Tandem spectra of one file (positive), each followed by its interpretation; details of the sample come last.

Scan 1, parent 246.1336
LARGE: 67.0549 [C5H7+ (loss of C6H13NO5)], 70.0657 [C4H8N+ (loss of C7H12O5)], 79.0547 [C6H7+ (loss of C5H13NO5)], 81.0704 [C6H9+ (loss of C5H11NO5)], 84.0813 [C5H10N+ (loss of C6H10O5)], 85.0288 [C4H5O2+ (loss of C7H15NO3)], 91.0546 [C7H7+ (loss of C4H13NO5)], 93.0702 [C7H9+ (loss of C4H11NO5)], 95.0860 [C7H11+ (loss of C4H9NO5)], 105.0702 [C8H9+ (loss of C3H11NO5)], 113.0348, 201.0073, 228.1220, 246.1333 [C11H20NO5+ precursor]
ID: Ion formula C11H20NO5+; adduct and structure open. This ion alone may not settle the call. RT 112 s.

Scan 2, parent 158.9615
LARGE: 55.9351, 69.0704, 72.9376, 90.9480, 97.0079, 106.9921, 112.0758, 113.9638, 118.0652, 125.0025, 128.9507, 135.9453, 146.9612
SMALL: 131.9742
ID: Reads as inorganic or metal-containing ion. RT 112 s.

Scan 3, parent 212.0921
LARGE: 55.0549 [C4H7+ (loss of C6H7NO4)], 56.9655, 67.0548 [C5H7+ (loss of C5H7NO4)], 69.0705 [C5H9+ (loss of C5H5NO4)], 70.0657 [C4H8N+ (loss of C6H6O4)], 81.0703 [C6H9+ (loss of C4H5NO4)], 84.9602, 86.0968, 91.0546 [C7H7+ (loss of C3H7NO4)], 95.0859 [C7H11+ (loss of C3H3NO4)], 98.0604 [C5H8NO+ (loss of C5H6O3)], 114.0664, 172.9530, 187.9163
ID: Tentative composition C10H14NO4+. A better scan would help confirm this. RT 113 s.

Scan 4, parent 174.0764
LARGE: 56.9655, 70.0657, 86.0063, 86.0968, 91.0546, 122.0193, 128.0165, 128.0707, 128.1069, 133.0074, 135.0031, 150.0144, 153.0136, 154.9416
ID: Tentative composition C7H12NO4+. A better scan would help confirm this. Some main peaks are unassigned, so the spectrum may be mixed. RT 113 s.

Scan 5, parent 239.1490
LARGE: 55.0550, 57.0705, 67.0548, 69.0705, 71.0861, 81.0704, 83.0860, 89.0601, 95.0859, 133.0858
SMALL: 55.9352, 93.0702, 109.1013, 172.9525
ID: Small ions: 89.0601 C4H9O2+, 71.0861 C5H11+, 69.0705 C5H9+, 57.0705 C4H9+, 55.0550 C4H7+. RT 114 s.

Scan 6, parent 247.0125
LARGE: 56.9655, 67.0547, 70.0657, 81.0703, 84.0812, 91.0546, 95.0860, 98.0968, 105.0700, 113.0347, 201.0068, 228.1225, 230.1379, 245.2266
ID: Precursor loses CH2O2 to 201.0068. Small ions: 113.0347 C4H5N2O2+, 67.0547 C5H7+. RT 114 s.

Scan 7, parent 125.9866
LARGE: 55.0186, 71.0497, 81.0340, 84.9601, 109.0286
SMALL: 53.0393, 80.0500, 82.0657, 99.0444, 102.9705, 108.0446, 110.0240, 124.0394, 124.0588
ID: Unassigned. RT 114 s.

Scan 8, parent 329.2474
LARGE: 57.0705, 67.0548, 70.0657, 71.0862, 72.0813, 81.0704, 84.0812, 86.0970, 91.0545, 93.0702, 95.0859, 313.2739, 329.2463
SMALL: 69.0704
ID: Small ions: 95.0859 C7H11+, 93.0702 C7H9+, 91.0545 C7H7+, 86.0970 C5H12N+, 84.0812 C5H10N+, 81.0704 C6H9+, 72.0813 C4H10N+, 71.0862 C5H11+, 70.0657 C4H8N+, 69.0704 C5H9+, 67.0548 C5H7+, 57.0705 C4H9+. RT 116 s.

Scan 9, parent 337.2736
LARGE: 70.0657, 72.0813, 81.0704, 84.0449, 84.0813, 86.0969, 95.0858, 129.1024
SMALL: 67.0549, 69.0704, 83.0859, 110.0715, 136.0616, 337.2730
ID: Small ions: 110.0715 C5H8N3+, 95.0858 C7H11+, 86.0969 C5H12N+, 84.0813 C5H10N+, 84.0449 C4H6NO+, 83.0859 C6H11+, 81.0704 C6H9+, 72.0813 C4H10N+, 70.0657 C4H8N+, 69.0704 C5H9+, 67.0549 C5H7+. RT 116 s.

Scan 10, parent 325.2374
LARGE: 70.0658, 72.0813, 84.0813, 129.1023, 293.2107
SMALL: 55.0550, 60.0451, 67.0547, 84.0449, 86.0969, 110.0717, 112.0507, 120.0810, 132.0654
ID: Small ions: 120.0810 C8H10N+, 112.0507 C4H6N3O+, 86.0969 C5H12N+, 84.0813 C5H10N+, 84.0449 C4H6NO+, 72.0813 C4H10N+, 70.0658 C4H8N+, 67.0547 C5H7+, 60.0451 C2H6NO+, 55.0550 C4H7+. RT 118 s.

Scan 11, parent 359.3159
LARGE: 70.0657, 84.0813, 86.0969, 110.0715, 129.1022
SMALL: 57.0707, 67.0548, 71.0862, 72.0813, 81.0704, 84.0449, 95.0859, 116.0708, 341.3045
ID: Small ions: 116.0708 C5H10NO2+, 110.0715 C5H8N3+, 95.0859 C7H11+, 86.0969 C5H12N+, 84.0813 C5H10N+, 84.0449 C4H6NO+, 81.0704 C6H9+, 72.0813 C4H10N+, 71.0862 C5H11+, 70.0657 C4H8N+, 67.0548 C5H7+, 57.0707 C4H9+. RT 119 s.

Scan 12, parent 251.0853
LARGE: 70.0657 [C4H8N+ (loss of C8H7NO2S)], 84.0813 [C5H10N+ (loss of C7H5NO2S)], 86.0968, 233.0739 [C12H13N2OS+ (loss of H2O)], 251.0845 [C12H15N2O2S+ precursor]
SMALL: 67.0549 [C5H7+ (loss of C7H8N2O2S)], 72.0813 [C4H10N+ (loss of C8H5NO2S)], 81.0702 [C6H9+ (loss of C6H6N2O2S)], 93.0701 [C7H9+ (loss of C5H6N2O2S)], 95.0859 [C7H11+ (loss of C5H4N2O2S)], 120.0807 [C8H10N+ (loss of C4H5NO2S)], 129.1021, 136.0617, 205.0790 [C11H13N2S+ (loss of CH2O2)]
ID: Tentative composition C12H15N2O2S+. A better scan would help confirm this. RT 120 s.

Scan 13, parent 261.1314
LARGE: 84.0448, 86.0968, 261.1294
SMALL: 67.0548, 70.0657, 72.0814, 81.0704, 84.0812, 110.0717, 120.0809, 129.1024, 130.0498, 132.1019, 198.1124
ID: Small ions: 120.0809 C8H10N+, 86.0968 C5H12N+, 84.0812 C5H10N+, 84.0448 C4H6NO+, 81.0704 C6H9+, 72.0814 C4H10N+, 70.0657 C4H8N+, 67.0548 C5H7+. RT 120 s.

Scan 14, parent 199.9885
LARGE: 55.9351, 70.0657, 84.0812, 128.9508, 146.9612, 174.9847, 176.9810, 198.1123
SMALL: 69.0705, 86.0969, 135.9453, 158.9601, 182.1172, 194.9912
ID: Reads as inorganic or metal-containing ion. A better scan would help confirm this. RT 122 s.

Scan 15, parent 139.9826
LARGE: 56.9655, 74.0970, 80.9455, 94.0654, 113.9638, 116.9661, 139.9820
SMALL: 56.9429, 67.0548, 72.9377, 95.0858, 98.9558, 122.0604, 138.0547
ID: Reads as inorganic or metal-containing ion. RT 122 s.

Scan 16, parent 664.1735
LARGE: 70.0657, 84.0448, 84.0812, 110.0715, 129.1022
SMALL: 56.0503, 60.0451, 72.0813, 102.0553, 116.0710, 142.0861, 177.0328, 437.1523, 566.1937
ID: Small ions: 116.0710 C5H10NO2+, 110.0715 C5H8N3+, 102.0553 C4H8NO2+, 84.0812 C5H10N+, 84.0448 C4H6NO+, 72.0813 C4H10N+, 70.0657 C4H8N+, 60.0451 C2H6NO+, 56.0503 C3H6N+. RT 123 s.

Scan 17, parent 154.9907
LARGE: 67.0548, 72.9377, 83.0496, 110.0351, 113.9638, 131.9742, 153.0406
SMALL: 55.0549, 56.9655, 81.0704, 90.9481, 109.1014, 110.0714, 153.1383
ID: Likely iron adduct ion: FeC4H7N2O+. RT 123 s.

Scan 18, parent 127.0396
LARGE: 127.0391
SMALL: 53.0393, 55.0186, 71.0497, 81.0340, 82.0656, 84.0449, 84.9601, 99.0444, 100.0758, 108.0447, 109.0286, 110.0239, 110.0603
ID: Tentative composition C6H7O3+. A better scan would help confirm this. RT 124 s.

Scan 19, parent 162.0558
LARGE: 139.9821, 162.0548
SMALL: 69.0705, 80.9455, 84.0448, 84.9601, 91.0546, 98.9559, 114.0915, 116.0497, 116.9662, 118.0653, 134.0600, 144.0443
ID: Ion formula C9H8NO2+; adduct and structure open. A better scan would help confirm this. RT 126 s.

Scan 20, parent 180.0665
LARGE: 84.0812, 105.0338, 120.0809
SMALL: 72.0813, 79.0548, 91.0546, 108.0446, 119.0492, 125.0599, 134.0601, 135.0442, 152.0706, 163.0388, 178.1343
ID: Precursor loses C2H5NO2 to 105.0338. Small ions: 120.0809 C8H10N+, 108.0446 C6H6NO+, 91.0546 C7H7+, 79.0548 C6H7+. RT 126 s.

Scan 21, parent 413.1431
LARGE: 70.0657 [C4H8N+], 72.0813 [C4H10N+], 84.0812 [C5H10N+], 86.0969 [C5H12N+], 129.1023 [C6H13N2O+], 136.0618 [C5H6N5+], 162.0409, 281.0988
SMALL: 56.0502 [C3H6N+], 74.0606 [C3H8NO+], 84.0449 [C4H6NO+], 102.0553 [C4H8NO2+], 110.0715 [C5H8N3+], 120.0808 [C8H10N+]
ID: [M+H]+ of C15H20N6O8; best candidate, uncertain: N6-Threonylcarbamoyladenosine, CC(O)C(NC(=O)Nc1ncnc2c1ncn2C1OC(CO)C(O)C1O)C(=O)O. RT 127 s.
Structure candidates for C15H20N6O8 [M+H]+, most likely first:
- 0.68 N6-Threonylcarbamoyladenosine, CC(O)C(NC(=O)Nc1ncnc2c1ncn2C1OC(CO)C(O)C1O)C(=O)O
- 0.32 something else

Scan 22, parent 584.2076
LARGE: 70.0657 [C4H8N+], 84.0448 [C4H6NO+], 84.0812 [C5H10N+], 110.0715 [C5H8N3+], 129.1022 [C6H13N2O+]
SMALL: 56.0502 [C3H6N+], 60.0451 [C2H6NO+], 72.0813 [C4H10N+], 86.0969 [C5H12N+], 102.0553 [C4H8NO2+], 116.0707 [C5H10NO2+], 120.0809 [C8H10N+], 147.0585 [C5H11N2OS+], 325.0992
ID: Tentative composition C21H38N5O10S2+. RT 127 s.
Structure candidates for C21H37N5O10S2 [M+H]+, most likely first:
- 0.16 CC(C)(CO)C(O)C(=O)NCCC(=O)NCCSSCC(NC(=O)CCC(N)C(=O)O)C(=O)NCC(=O)O (in silico)
- 0.84 something else

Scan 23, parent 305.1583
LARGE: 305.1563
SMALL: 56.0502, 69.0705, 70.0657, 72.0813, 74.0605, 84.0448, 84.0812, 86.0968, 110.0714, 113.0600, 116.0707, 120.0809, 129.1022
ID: Small ions: 120.0809 C8H10N+, 116.0707 C5H10NO2+, 113.0600 C6H9O2+, 110.0714 C5H8N3+, 86.0968 C5H12N+, 84.0812 C5H10N+, 84.0448 C4H6NO+, 74.0605 C3H8NO+, 72.0813 C4H10N+, 70.0657 C4H8N+, 69.0705 C5H9+, 56.0502 C3H6N+. RT 129 s.

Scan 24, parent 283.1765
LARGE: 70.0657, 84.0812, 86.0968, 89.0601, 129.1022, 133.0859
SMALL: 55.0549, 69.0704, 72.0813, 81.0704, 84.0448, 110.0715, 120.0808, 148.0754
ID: Small ions: 120.0808 C8H10N+, 110.0715 C5H8N3+, 89.0601 C4H9O2+, 86.0968 C5H12N+, 84.0812 C5H10N+, 84.0448 C4H6NO+, 81.0704 C6H9+, 72.0813 C4H10N+, 70.0657 C4H8N+, 69.0704 C5H9+, 55.0549 C4H7+. Tentative formulas, best first: C13H23N4O3+ (97% of fragment height). RT 130 s.

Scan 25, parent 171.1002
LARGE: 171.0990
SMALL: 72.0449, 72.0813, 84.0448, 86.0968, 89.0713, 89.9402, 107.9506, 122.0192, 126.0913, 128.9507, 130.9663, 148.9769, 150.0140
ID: No annotation. RT 131 s.

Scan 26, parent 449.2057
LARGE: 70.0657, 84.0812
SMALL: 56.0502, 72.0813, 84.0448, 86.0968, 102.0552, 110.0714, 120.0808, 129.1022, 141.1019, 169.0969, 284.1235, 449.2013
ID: Small ions: 120.0808 C8H10N+, 110.0714 C5H8N3+, 86.0968 C5H12N+, 84.0812 C5H10N+, 84.0448 C4H6NO+, 72.0813 C4H10N+, 70.0657 C4H8N+. Tentative formulas, best first: C18H33N4O7S+ (97% of fragment height). RT 132 s.

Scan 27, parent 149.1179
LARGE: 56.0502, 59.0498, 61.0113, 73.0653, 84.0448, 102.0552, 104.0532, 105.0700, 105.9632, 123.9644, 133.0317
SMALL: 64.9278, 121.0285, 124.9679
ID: Small ions: 73.0653 C4H9O+, 59.0498 C3H7O+. RT 132 s.

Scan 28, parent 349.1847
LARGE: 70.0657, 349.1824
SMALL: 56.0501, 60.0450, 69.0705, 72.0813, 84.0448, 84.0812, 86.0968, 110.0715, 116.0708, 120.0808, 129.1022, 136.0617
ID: Small ions: 120.0808 C8H10N+, 116.0708 C5H10NO2+, 110.0715 C5H8N3+, 86.0968 C5H12N+, 84.0812 C5H10N+, 84.0448 C4H6NO+, 72.0813 C4H10N+, 70.0657 C4H8N+, 69.0705 C5H9+, 60.0450 C2H6NO+, 56.0501 C3H6N+. RT 133 s.

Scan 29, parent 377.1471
LARGE: 70.0657 [C4H8N+], 172.0867 [C10H10N3+], 243.0871, 377.1445 [C17H21N4O6+ precursor]
SMALL: 69.0340 [C4H5O+], 72.0813 [C4H10N+], 84.0449 [C4H6NO+], 84.0812 [C5H10N+], 86.0968 [C5H12N+], 110.0714 [C5H8N3+], 120.0809 [C8H10N+], 129.1022 [C6H13N2O+], 216.0763 [C11H10N3O2+ (loss of C6H11NO4)], 244.0906
ID: [M+H]+ of C17H20N4O6, probably Riboflavin, Cc1cc2nc3c(=O)[nH]c(=O)nc-3n(CC(O)C(O)C(O)CO)c2cc1C. Likely class: Pteridines and derivatives. RT 133 s.
Structure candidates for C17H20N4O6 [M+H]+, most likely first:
- 0.89 Riboflavin, Cc1cc2nc3c(=O)[nH]c(=O)nc-3n(CC(O)C(O)C(O)CO)c2cc1C
- 0.11 something else

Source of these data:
Source: Mus musculus
MS platform: Q Exactive Plus
Study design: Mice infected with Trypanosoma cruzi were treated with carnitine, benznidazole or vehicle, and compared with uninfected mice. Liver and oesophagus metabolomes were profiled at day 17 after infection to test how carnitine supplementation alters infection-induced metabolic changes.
Material: oesophagus
Strain: C3H/HeJ
Health: acute Chagas disease
Time: 17 days after infection
Treatment: infected, carnitine
Method: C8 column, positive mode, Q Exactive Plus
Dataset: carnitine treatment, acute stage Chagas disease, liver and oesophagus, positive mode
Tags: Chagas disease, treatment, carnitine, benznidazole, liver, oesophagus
